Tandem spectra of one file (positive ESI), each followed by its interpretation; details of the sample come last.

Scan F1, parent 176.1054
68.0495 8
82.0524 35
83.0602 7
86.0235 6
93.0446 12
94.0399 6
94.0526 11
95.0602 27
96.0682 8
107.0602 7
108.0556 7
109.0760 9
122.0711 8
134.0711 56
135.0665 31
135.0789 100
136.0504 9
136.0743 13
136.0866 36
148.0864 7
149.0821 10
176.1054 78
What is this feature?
Fragments with one fitting formula: 149.0821 C7H9N4+, 148.0864 C8H10N3+, 136.0866 C7H10N3+, 135.0665 C6H7N4+, 134.0711 C7H8N3+, 122.0711 C6H8N3+, 109.0760 C6H9N2+, 108.0556 C5H6N3+, 107.0602 C6H7N2+, 68.0495 C4H6N+. RT 10.6 min.

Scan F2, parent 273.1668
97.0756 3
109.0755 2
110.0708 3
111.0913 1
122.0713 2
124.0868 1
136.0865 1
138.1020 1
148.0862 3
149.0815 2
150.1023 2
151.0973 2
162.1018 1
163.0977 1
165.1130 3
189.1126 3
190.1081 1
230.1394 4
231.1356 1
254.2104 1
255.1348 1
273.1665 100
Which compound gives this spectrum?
Tentative composition C12H26NaO5+. This ion alone may not settle the call. RT 10.7 min.

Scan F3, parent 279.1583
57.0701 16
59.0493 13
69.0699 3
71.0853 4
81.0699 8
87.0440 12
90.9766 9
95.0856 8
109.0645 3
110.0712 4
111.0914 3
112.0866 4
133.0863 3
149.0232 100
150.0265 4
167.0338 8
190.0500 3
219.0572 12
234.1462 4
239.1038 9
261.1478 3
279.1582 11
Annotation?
C16H23O4+; most likely C16H22O4 as [M+H]+. No structure assigned. Likely class: Benzene and substituted derivatives. RT 10.7 min.
Candidates for C16H22O4 [M+H]+, with the chance of each: Octyl hydrogen phthalate, CCCCCCCCOC(=O)c1ccccc1C(=O)O: 25%; Diisobutyl phthalate, CC(C)COC(=O)c1ccccc1C(=O)OCC(C)C: 5%; MEHP, CCCCC(CC)COC(=O)c1ccccc1C(=O)O: 5%; not listed: 65%
Annotated peaks: 57.0701 C4H9+; 59.0493 C3H7O+; 81.0699 C6H9+ (loss of C10H14O4); 87.0440 C4H7O2+ (loss of C12H16O2); 95.0856 C7H11+ (loss of C9H12O4); 149.0232 C8H5O3+ (loss of C8H18O); 167.0338 C8H7O4+ (loss of C8H16); 279.1582 precursor

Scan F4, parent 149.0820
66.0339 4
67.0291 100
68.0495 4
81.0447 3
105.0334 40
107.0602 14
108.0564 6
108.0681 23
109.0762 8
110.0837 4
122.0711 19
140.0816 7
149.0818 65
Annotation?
C7H9N4+; most likely C7H8N4 as [M+H]+. No structure assigned. RT 10.7 min.
Candidates for C7H8N4 [M+H]+, with the chance of each: (4,6-Dimethylpyrimidin-2-yl)cyanamide, Cc1cc(C)nc(NC#N)n1: 9%; (2,6-dimethylpyrimidin-4-yl)cyanamide, Cc1cc(NC#N)nc(C)n1: 9%; 5,7-dimethyl-[1,2,4]triazolo[1,5-a]pyrimidine, Cc1cc(C)n2ncnc2n1: 6%; not listed: 76%
Annotated peaks: 67.0291 C3H3N2+ (loss of C4H6N2); 68.0495 C4H6N+ (loss of C3H3N3); 107.0602 C6H7N2+ (loss of CH2N2); 108.0564 C5H6N3+ (loss of C2H3N); 108.0681 C6H8N2+•; 109.0762 C6H9N2+ (loss of CN2); 122.0711 C6H8N3+ (loss of HCN); 149.0818 precursor

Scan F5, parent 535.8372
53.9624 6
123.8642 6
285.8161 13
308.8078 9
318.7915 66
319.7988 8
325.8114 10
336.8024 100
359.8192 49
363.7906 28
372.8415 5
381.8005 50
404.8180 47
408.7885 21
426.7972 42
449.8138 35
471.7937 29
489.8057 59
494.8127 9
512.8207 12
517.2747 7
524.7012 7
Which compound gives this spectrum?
Likely inorganic or metal-containing ion. RT 10.7 min.

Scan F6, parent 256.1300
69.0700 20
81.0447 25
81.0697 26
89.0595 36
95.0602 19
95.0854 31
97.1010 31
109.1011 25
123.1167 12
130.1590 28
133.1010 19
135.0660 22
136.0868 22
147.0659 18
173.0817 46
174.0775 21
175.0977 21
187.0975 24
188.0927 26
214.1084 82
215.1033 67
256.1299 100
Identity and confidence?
Fragments with one fitting formula: 174.0775 C8H8N5+, 173.0817 C9H9N4+, 147.0659 C7H7N4+, 136.0868 C7H10N3+, 135.0660 C6H7N4+, 133.1010 C10H13+, 130.1590 C8H20N+, 123.1167 C9H15+, 109.1011 C8H13+, 97.1010 C7H13+, 95.0854 C7H11+, 95.0602 C5H7N2+, 89.0595 C4H9O2+, 81.0697 C6H9+, 81.0447 C4H5N2+, 69.0700 C5H9+. Commonly read as 89.0595 (polyethylene glycol unit), though other structures fit. RT 10.7 min.

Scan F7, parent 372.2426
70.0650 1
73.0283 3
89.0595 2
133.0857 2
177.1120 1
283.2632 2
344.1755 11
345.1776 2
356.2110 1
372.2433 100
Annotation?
Tentative composition C25H30N3+. RT 10.8 min.

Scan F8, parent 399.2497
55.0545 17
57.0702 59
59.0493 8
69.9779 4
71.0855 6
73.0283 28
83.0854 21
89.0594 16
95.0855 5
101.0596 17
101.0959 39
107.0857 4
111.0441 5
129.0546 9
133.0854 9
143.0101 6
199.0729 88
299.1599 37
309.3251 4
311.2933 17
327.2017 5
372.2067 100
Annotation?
Tri(butoxyethyl)phosphate, CCCCOCCOP(=O)(OCCOCCCC)OCCOCCCC; C18H39O7P, [M+H]+. No standard was run. Likely class: Organic phosphoric acids and derivatives. RT 10.8 min.
Candidates for C18H39O7P [M+H]+, with the chance of each: Tri(butoxyethyl)phosphate, CCCCOCCOP(=O)(OCCOCCCC)OCCOCCCC: 93%; not listed: 7%
Annotated peaks: 55.0545 C4H7+; 57.0702 C4H9+ (*CCCC); 59.0493 C3H7O+; 71.0855 C5H11+; 73.0283 C3H5O2+; 83.0854 C6H11+; 89.0594 C4H9O2+; 95.0855 C7H11+; 101.0596 C5H9O2+; 101.0959 C6H13O+ (*CCOCCCC); 107.0857 C8H11+; 111.0441 C6H7O2+; 129.0546 C6H9O3+; 133.0854 C6H13O3+; 143.0101 C2H8O5P+; 199.0729 C6H16O5P+

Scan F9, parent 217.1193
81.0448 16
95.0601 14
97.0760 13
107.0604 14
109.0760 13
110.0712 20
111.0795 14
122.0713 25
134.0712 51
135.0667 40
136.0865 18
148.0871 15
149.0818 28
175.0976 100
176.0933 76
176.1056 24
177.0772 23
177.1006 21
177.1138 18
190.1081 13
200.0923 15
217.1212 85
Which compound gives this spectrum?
Tentative composition C10H13N6+. RT 10.8 min.
Annotated peaks: 81.0448 C4H5N2+ (loss of C6H8N4); 95.0601 C5H7N2+ (loss of C5H6N4); 97.0760 C5H9N2+ (loss of C5H4N4); 107.0604 C6H7N2+ (loss of C4H6N4); 109.0760 C6H9N2+ (loss of C4H4N4); 110.0712 C5H8N3+ (loss of C5H5N3); 122.0713 C6H8N3+ (loss of C4H5N3); 134.0712 C7H8N3+ (loss of C3H5N3); 135.0667 C6H7N4+ (loss of C4H6N2); 136.0865 C7H10N3+ (loss of C3H3N3); 148.0871 C8H10N3+ (loss of C2H3N3); 149.0818 C7H9N4+ (loss of C3H4N2); 175.0976 C9H11N4+ (loss of CH2N2); 176.0933 C8H10N5+ (loss of C2H3N); 176.1056 C9H12N4+•; 177.1006 C8H11N5+•; 190.1081 C9H12N5+ (loss of HCN); 200.0923 C10H10N5+ (loss of NH3); 217.1212 precursor

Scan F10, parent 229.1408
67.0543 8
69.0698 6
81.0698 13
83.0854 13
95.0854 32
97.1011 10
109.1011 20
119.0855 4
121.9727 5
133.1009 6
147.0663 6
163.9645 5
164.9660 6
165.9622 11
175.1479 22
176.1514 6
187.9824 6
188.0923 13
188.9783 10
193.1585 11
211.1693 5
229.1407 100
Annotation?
Unknown. RT 10.8 min.

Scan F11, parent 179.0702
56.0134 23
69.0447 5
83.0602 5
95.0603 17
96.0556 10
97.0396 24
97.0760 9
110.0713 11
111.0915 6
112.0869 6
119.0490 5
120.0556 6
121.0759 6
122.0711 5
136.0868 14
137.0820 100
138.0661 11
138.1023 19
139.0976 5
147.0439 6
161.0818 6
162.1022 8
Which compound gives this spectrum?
Tentative composition C10H11O3+. This spectrum alone may not be enough to confirm it. Some main peaks are unassigned, so the spectrum may be mixed. RT 10.8 min.

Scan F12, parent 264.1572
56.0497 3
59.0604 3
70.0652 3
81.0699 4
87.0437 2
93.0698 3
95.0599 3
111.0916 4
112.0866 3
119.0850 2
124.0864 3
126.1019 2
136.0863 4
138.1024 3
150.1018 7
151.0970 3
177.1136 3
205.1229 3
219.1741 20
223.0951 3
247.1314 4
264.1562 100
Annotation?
Losses from the precursor: NH3 to 247.1314. Fragments with one fitting formula: 126.1019 C6H12N3+, 119.0850 C9H11+, 112.0866 C5H10N3+, 111.0916 C6H11N2+, 93.0698 C7H9+, 87.0437 C4H7O2+, 81.0699 C6H9+, 70.0652 C4H8N+, 59.0604 C2H7N2+, 56.0497 C3H6N+. RT 10.9 min.

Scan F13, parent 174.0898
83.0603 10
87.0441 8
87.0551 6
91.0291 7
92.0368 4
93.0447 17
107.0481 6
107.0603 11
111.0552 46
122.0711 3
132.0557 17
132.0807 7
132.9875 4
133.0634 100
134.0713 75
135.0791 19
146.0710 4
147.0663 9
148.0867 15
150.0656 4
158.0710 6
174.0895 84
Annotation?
Fragments with one fitting formula: 158.0710 C9H8N3+, 147.0663 C7H7N4+, 134.0713 C7H8N3+, 132.0807 C9H10N+, 132.0557 C7H6N3+, 107.0603 C6H7N2+. RT 10.9 min.

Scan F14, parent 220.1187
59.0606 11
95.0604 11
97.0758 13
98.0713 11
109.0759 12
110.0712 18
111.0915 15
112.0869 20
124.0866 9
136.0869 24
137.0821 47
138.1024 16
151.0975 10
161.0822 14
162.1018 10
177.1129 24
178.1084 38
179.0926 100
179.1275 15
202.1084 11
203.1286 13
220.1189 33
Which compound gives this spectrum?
Tentative composition C10H14N5O+. RT 10.9 min.
Annotated peaks: 59.0606 C2H7N2+ (loss of C8H7N3O); 95.0604 C5H7N2+ (loss of C5H7N3O); 97.0758 C5H9N2+ (loss of C5H5N3O); 98.0713 C4H8N3+ (loss of C6H6N2O); 109.0759 C6H9N2+ (loss of C4H5N3O); 110.0712 C5H8N3+ (loss of C5H6N2O); 111.0915 C6H11N2+ (loss of C4H3N3O); 112.0869 C5H10N3+ (loss of C5H4N2O); 124.0866 C6H10N3+ (loss of C4H4N2O); 136.0869 C7H10N3+ (loss of C3H4N2O); 137.0821 C6H9N4+ (loss of C4H5NO); 138.1024 C7H12N3+ (loss of C3H2N2O); 151.0975 C7H11N4+ (loss of C3H3NO); 161.0822 C8H9N4+ (loss of C2H5NO); 162.1018 C9H12N3+ (loss of CH2N2O); 178.1084 C8H12N5+ (loss of C2H2O); 179.0926 C8H11N4O+ (loss of C2H3N); 202.1084 C10H12N5+ (loss of H2O); 220.1189 precursor

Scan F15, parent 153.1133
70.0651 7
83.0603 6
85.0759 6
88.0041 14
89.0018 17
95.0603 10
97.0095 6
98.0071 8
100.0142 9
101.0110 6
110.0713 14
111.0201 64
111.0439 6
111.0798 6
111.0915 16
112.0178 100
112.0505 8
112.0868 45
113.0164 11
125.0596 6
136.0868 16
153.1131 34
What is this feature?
Ion formula C7H13N4+; adduct and structure open. Some main peaks are unassigned, so the spectrum may be mixed. RT 11.0 min.

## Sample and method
Source given for the study: built environment
Mass spectrometer: Q Exactive
Study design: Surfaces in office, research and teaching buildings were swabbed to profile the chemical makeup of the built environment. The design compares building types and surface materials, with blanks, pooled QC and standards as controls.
Sample: method: C18 positive ESI Q Exactive Plus; material: metal surface swab; surface location: building_door_handle; setting: office building; extract: 50% ethanol
Title: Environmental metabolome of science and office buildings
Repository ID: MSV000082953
